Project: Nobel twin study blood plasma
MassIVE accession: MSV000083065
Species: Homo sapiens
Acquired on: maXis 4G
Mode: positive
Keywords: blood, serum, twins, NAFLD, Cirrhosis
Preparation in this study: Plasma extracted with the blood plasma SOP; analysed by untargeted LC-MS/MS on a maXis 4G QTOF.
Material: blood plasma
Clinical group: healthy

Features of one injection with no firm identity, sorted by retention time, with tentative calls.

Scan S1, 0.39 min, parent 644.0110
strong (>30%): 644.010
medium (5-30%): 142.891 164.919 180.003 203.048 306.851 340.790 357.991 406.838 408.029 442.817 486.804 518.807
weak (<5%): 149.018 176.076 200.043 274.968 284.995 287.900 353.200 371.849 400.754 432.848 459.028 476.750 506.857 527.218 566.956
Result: Reads as inorganic or metal-containing ion.

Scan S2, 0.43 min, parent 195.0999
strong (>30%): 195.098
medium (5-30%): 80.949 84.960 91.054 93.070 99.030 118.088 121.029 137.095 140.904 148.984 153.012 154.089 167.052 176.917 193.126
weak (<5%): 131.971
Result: Fragments with one fitting formula: 93.070 C7H9+, 91.054 C7H7+. No formula scored well. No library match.

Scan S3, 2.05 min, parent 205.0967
strong (>30%): 146.060 [C9H8NO+ (loss of C2H5NO)] 188.071 [C11H10NO2+ (loss of NH3)] 205.098 [C11H13N2O2+ (precursor)]
medium (5-30%): 84.044 [C4H6NO+] 84.962 98.987 99.935 118.064 119.068 120.065 120.980 130.064 [C9H8N+ (loss of C2H5NO2)] 132.077 136.076 [C8H10NO+ (loss of C3H3NO)] 142.060 144.078 145.083 149.016 152.998 160.045 165.041 166.107 170.066 173.030 179.002 180.015 181.944 189.132
Result: Likely formula C11H12N2O2 ([M+H]+, ion C11H13N2O2+).
Candidates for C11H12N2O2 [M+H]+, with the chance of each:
- 2-(1H-indol-3-ylmethylamino)acetic acid, O=C(O)CNCc1c[nH]c2ccccc12: 15%
- Tryptophan, NC(Cc1c[nH]c2ccccc12)C(=O)O: 11%
- none of these: 74%

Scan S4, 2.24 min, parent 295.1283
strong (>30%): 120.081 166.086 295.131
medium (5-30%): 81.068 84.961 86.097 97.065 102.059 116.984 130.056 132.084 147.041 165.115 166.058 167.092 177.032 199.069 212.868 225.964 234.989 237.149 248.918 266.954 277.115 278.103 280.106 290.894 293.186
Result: Losses from the precursor: C5H7NO3 to 166.086. Fragments with one fitting formula: 120.081 C8H10N+, 97.065 C6H9O+, 86.097 C5H12N+. No formula scored well. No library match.

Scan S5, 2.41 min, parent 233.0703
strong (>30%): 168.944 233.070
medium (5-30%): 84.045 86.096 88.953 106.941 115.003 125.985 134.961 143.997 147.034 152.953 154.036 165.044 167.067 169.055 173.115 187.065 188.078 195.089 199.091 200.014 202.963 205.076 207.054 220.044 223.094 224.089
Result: Losses from the precursor: CO to 205.076, CH2O2 to 187.065, CH2O2 + H2O to 169.055. Fragments with one fitting formula: 86.096 C5H12N+. No formula scored well. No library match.

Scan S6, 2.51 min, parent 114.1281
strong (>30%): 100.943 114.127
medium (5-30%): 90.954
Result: Composition C7H16N+; not identified further.

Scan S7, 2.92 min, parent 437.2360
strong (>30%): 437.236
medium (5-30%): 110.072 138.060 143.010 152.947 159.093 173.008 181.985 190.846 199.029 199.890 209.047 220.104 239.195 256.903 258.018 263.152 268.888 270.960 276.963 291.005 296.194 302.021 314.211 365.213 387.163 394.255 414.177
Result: Best ion formula, uncertain: C18H38NaO10+. This ion alone may not settle the call.

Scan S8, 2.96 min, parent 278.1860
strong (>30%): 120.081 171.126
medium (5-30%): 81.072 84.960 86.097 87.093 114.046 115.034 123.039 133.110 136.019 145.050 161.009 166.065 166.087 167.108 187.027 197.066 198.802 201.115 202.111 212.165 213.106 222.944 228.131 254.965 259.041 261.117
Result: Fragments with one fitting formula: 120.081 C8H10N+, 86.097 C5H12N+. Ranked ion formulas (unconfirmed): C15H24N3O2+ (38% of fragment height). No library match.

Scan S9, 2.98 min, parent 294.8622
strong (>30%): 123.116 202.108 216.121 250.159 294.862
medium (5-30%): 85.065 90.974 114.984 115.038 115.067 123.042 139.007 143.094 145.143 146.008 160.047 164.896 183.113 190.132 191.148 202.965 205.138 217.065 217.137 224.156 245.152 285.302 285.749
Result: Fragments with one fitting formula: 85.065 C5H9O+. No formula scored well. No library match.

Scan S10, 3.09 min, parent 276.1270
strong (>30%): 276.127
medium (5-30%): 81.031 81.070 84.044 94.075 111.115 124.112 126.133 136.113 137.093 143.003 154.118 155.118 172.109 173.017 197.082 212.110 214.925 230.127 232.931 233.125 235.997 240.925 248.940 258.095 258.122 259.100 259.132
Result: Best ion formula, uncertain: C12H22NO4S+. A better scan would help confirm this.

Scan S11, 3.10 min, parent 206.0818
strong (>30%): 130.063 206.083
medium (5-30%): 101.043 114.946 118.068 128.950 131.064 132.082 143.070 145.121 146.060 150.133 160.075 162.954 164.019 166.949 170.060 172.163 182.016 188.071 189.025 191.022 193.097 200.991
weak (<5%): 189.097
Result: Composition C11H12NO3+; not identified further.

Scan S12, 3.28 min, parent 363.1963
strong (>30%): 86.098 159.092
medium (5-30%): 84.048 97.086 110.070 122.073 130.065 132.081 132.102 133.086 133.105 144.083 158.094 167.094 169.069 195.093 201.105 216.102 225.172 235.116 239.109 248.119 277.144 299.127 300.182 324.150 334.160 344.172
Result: Fragments with one fitting formula: 159.092 C10H11N2+, 133.086 C6H13O3+, 132.081 C9H10N+, 130.065 C9H8N+. No formula scored well. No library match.

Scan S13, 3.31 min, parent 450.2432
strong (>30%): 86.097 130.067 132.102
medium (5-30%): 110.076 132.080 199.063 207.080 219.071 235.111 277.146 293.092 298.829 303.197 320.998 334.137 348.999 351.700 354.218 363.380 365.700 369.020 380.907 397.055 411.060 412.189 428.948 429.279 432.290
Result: Fragments with one fitting formula: 132.102 C6H14NO2+, 132.080 C9H10N+, 86.097 C5H12N+. No formula scored well. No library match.

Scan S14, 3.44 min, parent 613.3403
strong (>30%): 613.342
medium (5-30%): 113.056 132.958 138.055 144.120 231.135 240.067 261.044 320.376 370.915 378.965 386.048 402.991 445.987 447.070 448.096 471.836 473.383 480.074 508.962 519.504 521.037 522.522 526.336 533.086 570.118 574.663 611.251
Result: Best ion formula, uncertain: C26H54NaO14+. This ion alone may not settle the call.

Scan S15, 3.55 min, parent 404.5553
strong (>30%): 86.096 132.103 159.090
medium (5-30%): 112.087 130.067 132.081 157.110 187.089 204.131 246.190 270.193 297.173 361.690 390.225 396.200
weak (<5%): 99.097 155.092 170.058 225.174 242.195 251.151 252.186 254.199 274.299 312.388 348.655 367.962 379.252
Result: Fragments with one fitting formula: 132.103 C6H14NO2+, 132.081 C9H10N+, 112.087 C5H10N3+, 86.096 C5H12N+. No formula scored well. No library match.

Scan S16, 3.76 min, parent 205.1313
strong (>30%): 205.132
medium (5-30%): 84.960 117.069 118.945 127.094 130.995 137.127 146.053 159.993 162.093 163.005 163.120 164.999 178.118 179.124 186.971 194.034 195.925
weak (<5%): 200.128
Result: Composition C10H18N2NaO+; not identified further. A better scan would help confirm this.

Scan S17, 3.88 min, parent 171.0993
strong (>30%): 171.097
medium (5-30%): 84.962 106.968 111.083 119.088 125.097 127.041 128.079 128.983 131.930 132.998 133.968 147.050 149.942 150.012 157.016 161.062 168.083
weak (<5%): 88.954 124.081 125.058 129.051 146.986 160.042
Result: Losses from the precursor: C2H6O to 125.058. No formula scored well. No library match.

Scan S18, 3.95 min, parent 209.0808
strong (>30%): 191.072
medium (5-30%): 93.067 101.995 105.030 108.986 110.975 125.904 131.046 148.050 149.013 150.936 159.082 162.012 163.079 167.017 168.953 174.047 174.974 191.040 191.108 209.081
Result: Likely formula C11H12O4 ([M+H]+, ion C11H13O4+). Some main peaks are unassigned, so the spectrum may be mixed.

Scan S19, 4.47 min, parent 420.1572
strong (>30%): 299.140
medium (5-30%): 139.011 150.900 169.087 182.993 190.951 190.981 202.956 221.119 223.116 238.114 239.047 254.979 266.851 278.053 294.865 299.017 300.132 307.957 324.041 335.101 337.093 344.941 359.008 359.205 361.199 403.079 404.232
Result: Best ion formula, uncertain: C20H26N3O5S+. A better scan would help confirm this. Some main peaks are unassigned, so the spectrum may be mixed.
